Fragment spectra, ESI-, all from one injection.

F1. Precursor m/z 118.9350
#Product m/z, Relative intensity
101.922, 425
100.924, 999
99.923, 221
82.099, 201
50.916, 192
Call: Likely inorganic or metal-containing ion. Confidence 0.65. The spectrum may be mixed. Retention 951 s. Energy setting: 21.5.

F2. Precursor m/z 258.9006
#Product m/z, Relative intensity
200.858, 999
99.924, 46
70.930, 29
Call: Likely inorganic or metal-containing ion. A better scan would help confirm this. Confidence 0.78. Retention 951 s. Energy setting: 21.5.

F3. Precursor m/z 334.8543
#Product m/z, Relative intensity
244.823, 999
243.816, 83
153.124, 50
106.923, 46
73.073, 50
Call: Likely inorganic or metal-containing ion. Confidence 0.65. Retention 951 s. Energy setting: 21.5.

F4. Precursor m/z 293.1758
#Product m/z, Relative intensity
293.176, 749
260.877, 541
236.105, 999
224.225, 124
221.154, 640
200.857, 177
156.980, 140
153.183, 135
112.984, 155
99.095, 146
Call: Ion C17H25O4-, likely [M-H]- of C17H26O4; structure open. A better scan would help confirm this. Confidence 0.92. Retention 949 s. Energy setting: 21.5.
Fragment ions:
  293.176: precursor
  236.105: C13H16O4-•
  221.154: C14H21O2- (C3H4O2 lost)

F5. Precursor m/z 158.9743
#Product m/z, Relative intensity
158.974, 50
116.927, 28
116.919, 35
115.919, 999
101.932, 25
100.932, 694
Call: Likely inorganic or metal-containing ion. Confidence 0.80. Retention 949 s. Energy setting: 21.5.

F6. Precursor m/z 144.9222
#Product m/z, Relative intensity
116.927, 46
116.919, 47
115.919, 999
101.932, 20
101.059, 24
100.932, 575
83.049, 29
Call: Likely inorganic or metal-containing ion. Confidence 0.80. Retention 950 s. Energy setting: 21.5.

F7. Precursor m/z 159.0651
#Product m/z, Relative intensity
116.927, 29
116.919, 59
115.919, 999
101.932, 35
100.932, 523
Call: Likely inorganic or metal-containing ion. Confidence 0.80. The spectrum may be mixed. Retention 949 s. Energy setting: 21.5.

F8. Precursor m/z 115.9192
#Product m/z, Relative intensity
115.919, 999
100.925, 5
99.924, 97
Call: Likely inorganic or metal-containing ion. A better scan would help confirm this. Confidence 0.78. Retention 950 s. Energy setting: 21.5.

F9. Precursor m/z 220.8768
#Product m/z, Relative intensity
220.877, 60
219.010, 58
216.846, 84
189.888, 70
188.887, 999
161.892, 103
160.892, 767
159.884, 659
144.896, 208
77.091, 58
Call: Likely inorganic or metal-containing ion. Confidence 0.80. Retention 946 s. Energy setting: 21.5.

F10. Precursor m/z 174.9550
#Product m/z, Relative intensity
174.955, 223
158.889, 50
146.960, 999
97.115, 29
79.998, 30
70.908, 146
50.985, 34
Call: Likely inorganic or metal-containing ion. A better scan would help confirm this. Confidence 0.78. Retention 952 s. Energy setting: 21.5.

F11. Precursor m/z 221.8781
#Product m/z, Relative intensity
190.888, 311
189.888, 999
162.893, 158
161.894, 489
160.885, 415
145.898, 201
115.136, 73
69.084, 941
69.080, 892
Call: Likely inorganic or metal-containing ion. Confidence 0.80. Retention 948 s. Energy setting: 21.5.

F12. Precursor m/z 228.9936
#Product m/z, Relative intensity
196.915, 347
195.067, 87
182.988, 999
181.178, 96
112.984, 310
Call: Ion formula probably C4H3F6O4-. Another ion of the same compound would help confirm this. Confidence 0.67. Retention 945 s. Energy setting: 21.5.
Fragment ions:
  182.988: C3HF6O2- (CH2O2 lost)

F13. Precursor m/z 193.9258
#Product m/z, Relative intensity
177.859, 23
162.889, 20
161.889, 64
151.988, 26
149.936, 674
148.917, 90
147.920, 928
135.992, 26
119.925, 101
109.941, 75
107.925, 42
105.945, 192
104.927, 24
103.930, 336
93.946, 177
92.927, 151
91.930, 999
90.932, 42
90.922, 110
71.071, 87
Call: Likely inorganic or metal-containing ion. Confidence 0.80. Retention 950 s. Energy setting: 21.5.

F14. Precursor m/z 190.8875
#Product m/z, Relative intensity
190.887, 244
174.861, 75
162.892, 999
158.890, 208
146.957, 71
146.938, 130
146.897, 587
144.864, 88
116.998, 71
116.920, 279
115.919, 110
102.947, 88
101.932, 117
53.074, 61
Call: Likely inorganic or metal-containing ion. Confidence 0.80. The spectrum may be mixed. Retention 951 s. Energy setting: 21.5.

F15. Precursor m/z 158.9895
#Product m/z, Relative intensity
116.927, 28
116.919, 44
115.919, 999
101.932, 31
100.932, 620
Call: Likely inorganic or metal-containing ion. Confidence 0.80. The spectrum may be mixed. Retention 950 s. Energy setting: 21.5.

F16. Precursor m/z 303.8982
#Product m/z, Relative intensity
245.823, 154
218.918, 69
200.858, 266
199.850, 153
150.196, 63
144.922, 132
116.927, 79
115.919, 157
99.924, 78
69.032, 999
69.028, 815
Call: Likely inorganic or metal-containing ion. Confidence 0.80. Retention 950 s. Energy setting: 21.5.

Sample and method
Organism: Solanum lycopersicum
Acquired on: Thermo Q Exactive Plus Orbitrap
Material: roots
Method: C30 reversed phase, negative mode
Treatment: control (no waterlogging)
Strain: Moneymaker
Extract: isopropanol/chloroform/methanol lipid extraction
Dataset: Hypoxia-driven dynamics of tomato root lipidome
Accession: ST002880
